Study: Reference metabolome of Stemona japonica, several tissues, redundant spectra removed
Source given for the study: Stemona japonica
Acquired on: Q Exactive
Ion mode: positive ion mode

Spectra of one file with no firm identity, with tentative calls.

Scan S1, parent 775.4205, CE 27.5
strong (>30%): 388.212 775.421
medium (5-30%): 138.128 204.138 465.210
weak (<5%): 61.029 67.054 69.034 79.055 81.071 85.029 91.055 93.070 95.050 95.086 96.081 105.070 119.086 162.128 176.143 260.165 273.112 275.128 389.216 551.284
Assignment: The ion at 388.212 would be the monomer if this is a proton-bound dimer. Low-mass fragments fit 162.128 C11H16N+, 138.128 C9H16N+, 93.070 C7H9+, 91.055 C7H7+, 69.034 C4H5O+, 67.054 C5H7+. No confident formula. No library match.

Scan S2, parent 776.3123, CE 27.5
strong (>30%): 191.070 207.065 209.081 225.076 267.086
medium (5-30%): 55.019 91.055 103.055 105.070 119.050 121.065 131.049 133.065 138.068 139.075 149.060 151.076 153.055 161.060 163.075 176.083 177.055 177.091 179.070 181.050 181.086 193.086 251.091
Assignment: Low-mass fragments fit 153.055 C8H9O3+, 151.076 C9H11O2+, 121.065 C8H9O+, 105.070 C8H9+, 103.055 C8H7+, 91.055 C7H7+. No confident formula. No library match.

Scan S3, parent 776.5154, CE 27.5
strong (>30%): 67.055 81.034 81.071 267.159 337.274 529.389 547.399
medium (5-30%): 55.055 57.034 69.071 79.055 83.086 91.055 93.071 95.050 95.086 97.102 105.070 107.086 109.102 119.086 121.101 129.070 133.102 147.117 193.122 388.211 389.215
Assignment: Low-mass fragments fit 147.117 C11H15+, 133.102 C10H13+, 129.070 C10H9+, 121.101 C9H13+, 119.086 C9H11+, 109.102 C8H13+, 107.086 C8H11+, 105.070 C8H9+, 95.086 C7H11+, 95.050 C6H7O+, 93.071 C7H9+, 91.055 C7H7+. Often a marker: 91.055 (benzyl or tropylium); isomers are possible. No confident formula. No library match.

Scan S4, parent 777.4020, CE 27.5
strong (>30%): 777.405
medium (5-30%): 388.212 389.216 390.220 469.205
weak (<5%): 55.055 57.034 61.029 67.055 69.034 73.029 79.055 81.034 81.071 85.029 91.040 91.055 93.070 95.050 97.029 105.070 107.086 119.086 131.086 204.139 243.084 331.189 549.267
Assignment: Low-mass fragments fit 131.086 C10H11+, 119.086 C9H11+, 107.086 C8H11+, 105.070 C8H9+, 93.070 C7H9+, 91.055 C7H7+. Often a marker: 91.055 (benzyl or tropylium); isomers are possible. No confident formula. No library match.

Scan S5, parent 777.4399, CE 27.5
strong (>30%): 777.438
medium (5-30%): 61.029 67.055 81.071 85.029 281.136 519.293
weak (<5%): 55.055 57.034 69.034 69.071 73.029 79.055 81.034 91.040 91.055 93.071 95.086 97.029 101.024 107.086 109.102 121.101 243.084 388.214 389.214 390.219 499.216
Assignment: Low-mass fragments fit 121.101 C9H13+, 109.102 C8H13+, 107.086 C8H11+, 101.024 C4H5O3+, 97.029 C5H5O2+, 95.086 C7H11+, 91.055 C7H7+, 91.040 C3H7O3+, 85.029 C4H5O2+, 81.071 C6H9+, 81.034 C5H5O+. Often a marker: 91.055 (benzyl or tropylium); isomers are possible. No confident formula. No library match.

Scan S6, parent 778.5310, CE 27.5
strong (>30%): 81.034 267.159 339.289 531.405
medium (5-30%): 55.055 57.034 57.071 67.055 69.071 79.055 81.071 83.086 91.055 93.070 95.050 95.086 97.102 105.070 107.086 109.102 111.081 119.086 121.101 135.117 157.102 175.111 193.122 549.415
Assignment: Low-mass fragments fit 157.102 C12H13+, 135.117 C10H15+, 121.101 C9H13+, 119.086 C9H11+, 111.081 C7H11O+, 109.102 C8H13+, 107.086 C8H11+, 105.070 C8H9+, 97.102 C7H13+, 95.086 C7H11+, 95.050 C6H7O+, 93.070 C7H9+, 91.055 C7H7+. No confident formula. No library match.

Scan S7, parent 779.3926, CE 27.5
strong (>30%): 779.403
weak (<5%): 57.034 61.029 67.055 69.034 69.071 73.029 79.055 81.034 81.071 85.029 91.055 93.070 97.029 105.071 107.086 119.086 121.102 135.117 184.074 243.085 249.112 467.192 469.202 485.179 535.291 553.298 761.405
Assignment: Low-mass fragments fit 135.117 C10H15+, 121.102 C9H13+, 119.086 C9H11+, 107.086 C8H11+, 97.029 C5H5O2+, 93.070 C7H9+, 79.055 C6H7+. No confident formula. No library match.

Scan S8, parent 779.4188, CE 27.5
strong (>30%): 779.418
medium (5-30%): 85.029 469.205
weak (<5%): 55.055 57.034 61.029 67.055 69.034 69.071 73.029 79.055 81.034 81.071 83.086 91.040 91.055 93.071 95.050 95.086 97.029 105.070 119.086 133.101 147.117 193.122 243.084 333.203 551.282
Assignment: Low-mass fragments fit 147.117 C11H15+, 133.101 C10H13+, 119.086 C9H11+, 105.070 C8H9+, 97.029 C5H5O2+, 95.050 C6H7O+, 91.040 C3H7O3+. No confident formula. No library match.

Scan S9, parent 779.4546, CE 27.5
strong (>30%): 779.455 [C40H68NaO13+ (precursor)]
medium (5-30%): 61.029 [C2H5O2+] 67.055 [C5H7+] 73.029 [C3H5O2+] 81.071 [C6H9+] 85.029 [C4H5O2+] 97.029 [C5H5O2+] 283.152 [C13H24NaO5+] 501.231 [C22H38NaO11+] 519.293 [C27H44NaO8+]
weak (<5%): 55.055 [C4H7+] 57.034 [C3H5O+] 69.034 [C4H5O+] 79.055 [C6H7+] 81.034 [C5H5O+] 91.040 [C3H7O3+] 91.055 [C7H7+] 93.071 [C7H9+] 95.086 [C7H11+] 101.024 [C4H5O3+] 105.070 [C8H9+] 107.086 [C8H11+] 109.102 [C8H13+] 119.086 [C9H11+] 121.101 [C9H13+] 127.039 [C6H7O3+] 131.085 [C10H11+] 243.084 [C9H16NaO6+]
Assignment: C40H68NaO13+; most likely C40H68O13 as [M+Na]+. No structure assigned. (p = 0.81)

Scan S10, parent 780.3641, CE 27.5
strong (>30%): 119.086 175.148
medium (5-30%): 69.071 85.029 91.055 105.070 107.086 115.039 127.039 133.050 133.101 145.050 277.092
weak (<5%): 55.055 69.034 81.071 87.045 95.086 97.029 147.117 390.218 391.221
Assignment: Low-mass fragments fit 145.050 C6H9O4+, 133.101 C10H13+, 133.050 C5H9O4+, 127.039 C6H7O3+, 119.086 C9H11+, 115.039 C5H7O3+, 107.086 C8H11+, 105.070 C8H9+, 91.055 C7H7+, 85.029 C4H5O2+. No confident formula. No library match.

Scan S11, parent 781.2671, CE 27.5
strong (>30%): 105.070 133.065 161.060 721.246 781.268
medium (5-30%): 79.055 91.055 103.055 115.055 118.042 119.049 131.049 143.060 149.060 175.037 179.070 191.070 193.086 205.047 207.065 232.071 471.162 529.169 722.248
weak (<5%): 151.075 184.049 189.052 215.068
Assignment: Mass differences fit C2H4O2 to 721.246. Low-mass fragments fit 143.060 C9H7N2+, 115.055 C9H7+, 105.070 C8H9+, 103.055 C8H7+. No confident formula. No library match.

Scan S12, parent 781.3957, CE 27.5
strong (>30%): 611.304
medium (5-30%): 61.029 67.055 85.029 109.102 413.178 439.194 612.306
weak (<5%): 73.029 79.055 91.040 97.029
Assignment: Low-mass fragments fit 109.102 C8H13+, 85.029 C4H5O2+. No confident formula. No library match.

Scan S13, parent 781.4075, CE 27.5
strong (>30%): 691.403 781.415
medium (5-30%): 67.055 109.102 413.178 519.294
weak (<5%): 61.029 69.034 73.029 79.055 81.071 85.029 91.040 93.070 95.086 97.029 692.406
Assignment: Low-mass fragments fit 109.102 C8H13+, 85.029 C4H5O2+. No confident formula. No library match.

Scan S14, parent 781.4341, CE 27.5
strong (>30%): 781.433 [C39H66NaO14+ (precursor)]
medium (5-30%): 85.029 [C4H5O2+] 469.204 [C21H34NaO10+]
weak (<5%): 55.055 [C4H7+] 57.034 [C3H5O+] 61.029 [C2H5O2+] 67.055 [C5H7+] 69.034 [C4H5O+] 73.029 [C3H5O2+] 79.055 [C6H7+] 81.034 [C5H5O+] 81.071 [C6H9+] 83.086 [C6H11+] 91.040 [C3H7O3+] 91.055 [C7H7+] 93.071 [C7H9+] 95.050 [C6H7O+] 95.086 [C7H11+] 97.029 [C5H5O2+] 101.024 [C4H5O3+] 105.070 [C8H9+] 107.086 [C8H11+] 119.086 [C9H11+] 121.102 [C9H13+] 193.123 243.084 [C9H16NaO6+] 335.219 [C18H32NaO4+] 553.298 [C27H46NaO10+]
Assignment: C39H66NaO14+; most likely C39H66O14 as [M+Na]+. No structure assigned. (p = 0.79)

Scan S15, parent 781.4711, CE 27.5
strong (>30%): 781.470 [C40H70NaO13+ (precursor)]
medium (5-30%): 67.055 [C5H7+] 81.071 [C6H9+] 501.231 [C22H38NaO11+]
weak (<5%): 55.055 [C4H7+] 57.034 [C3H5O+] 61.029 [C2H5O2+] 69.034 [C4H5O+] 69.071 [C5H9+] 73.029 [C3H5O2+] 79.055 [C6H7+] 81.034 [C5H5O+] 83.086 [C6H11+] 85.029 [C4H5O2+] 91.040 [C3H7O3+] 91.055 [C7H7+] 93.070 [C7H9+] 95.086 [C7H11+] 97.029 [C5H5O2+] 97.102 [C7H13+] 101.024 [C4H5O3+] 107.086 [C8H11+] 109.101 [C8H13+] 121.102 [C9H13+] 184.074 283.152 [C13H24NaO5+] 340.294 521.310
Assignment: Ion formula probably C40H70NaO13+. (p = 0.66)

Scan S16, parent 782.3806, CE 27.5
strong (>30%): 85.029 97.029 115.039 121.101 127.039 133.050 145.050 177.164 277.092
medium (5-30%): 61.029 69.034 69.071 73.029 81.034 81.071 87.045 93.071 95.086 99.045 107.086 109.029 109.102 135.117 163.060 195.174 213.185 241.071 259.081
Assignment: Low-mass fragments fit 163.060 C6H11O5+, 145.050 C6H9O4+, 135.117 C10H15+, 133.050 C5H9O4+, 127.039 C6H7O3+, 121.101 C9H13+, 115.039 C5H7O3+, 109.102 C8H13+, 109.029 C6H5O2+, 107.086 C8H11+, 99.045 C5H7O2+, 97.029 C5H5O2+, 95.086 C7H11+, 93.071 C7H9+, 87.045 C4H7O2+. No confident formula. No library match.

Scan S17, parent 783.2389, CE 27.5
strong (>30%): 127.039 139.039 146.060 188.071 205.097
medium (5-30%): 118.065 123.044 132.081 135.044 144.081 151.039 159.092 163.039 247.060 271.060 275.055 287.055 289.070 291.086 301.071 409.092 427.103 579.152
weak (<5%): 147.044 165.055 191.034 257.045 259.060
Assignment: Low-mass fragments fit 159.092 C10H11N2+, 144.081 C10H10N+, 139.039 C7H7O3+, 132.081 C9H10N+, 127.039 C6H7O3+, 123.044 C7H7O2+, 118.065 C8H8N+. No confident formula. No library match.

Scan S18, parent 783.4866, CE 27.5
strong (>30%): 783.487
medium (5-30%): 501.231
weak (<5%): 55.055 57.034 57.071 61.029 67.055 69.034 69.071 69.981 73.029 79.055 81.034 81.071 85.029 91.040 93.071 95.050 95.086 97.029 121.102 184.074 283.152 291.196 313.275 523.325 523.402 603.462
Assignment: Low-mass fragments fit 121.102 C9H13+, 95.086 C7H11+, 85.029 C4H5O2+, 81.034 C5H5O+. No confident formula. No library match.

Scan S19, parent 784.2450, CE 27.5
strong (>30%): 119.049 [C8H7O+] 175.039 [C10H7O3+] 207.065 [C11H11O4+]
medium (5-30%): 91.055 [C7H7+] 147.044 [C9H7O2+] 163.039 [C9H7O3+]
weak (<5%): 157.040
Assignment: Ion formula probably C38H42NO17+. (p = 0.89)
